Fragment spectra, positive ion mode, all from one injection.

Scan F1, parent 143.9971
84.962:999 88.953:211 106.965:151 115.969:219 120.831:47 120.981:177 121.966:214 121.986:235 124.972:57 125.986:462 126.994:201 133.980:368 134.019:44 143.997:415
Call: Reads as inorganic or metal-containing ion. A better scan would help confirm this. Estimated probability 0.77. Observed at 376 s.

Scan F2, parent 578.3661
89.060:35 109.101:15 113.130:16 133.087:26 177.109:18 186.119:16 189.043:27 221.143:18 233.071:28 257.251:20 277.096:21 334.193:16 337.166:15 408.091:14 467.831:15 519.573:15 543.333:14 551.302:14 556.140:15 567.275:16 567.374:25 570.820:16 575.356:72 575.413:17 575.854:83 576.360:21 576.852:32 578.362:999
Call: Neutral losses: H2O + NH3 to 543.333. Formula: undetermined. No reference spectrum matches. Observed at 389 s.

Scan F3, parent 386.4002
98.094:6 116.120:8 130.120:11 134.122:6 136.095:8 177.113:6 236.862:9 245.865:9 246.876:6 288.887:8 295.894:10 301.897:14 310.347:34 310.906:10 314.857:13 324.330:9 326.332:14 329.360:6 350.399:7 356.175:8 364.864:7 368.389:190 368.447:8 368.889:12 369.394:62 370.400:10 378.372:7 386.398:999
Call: Ion formula probably C24H52NO2+. Estimated probability 0.84. Observed at 404 s.
Fragment ions: 310.347 C21H44N+ (C3H8O2 lost); 324.330 C21H42NO+ (C3H10O lost); 368.389 C24H50NO+ (H2O lost); 386.398 precursor

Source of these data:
Organism or sample type: Homo sapiens
Mass spectrometer: maXis
Extract: ethanol-water 1:1
Material: facial skin swab
Method: C18 reverse phase, ESI positive, maXis
Clinical group: healthy
Dataset: Shiseido skin samples
Keywords: skin, beauty products
Repository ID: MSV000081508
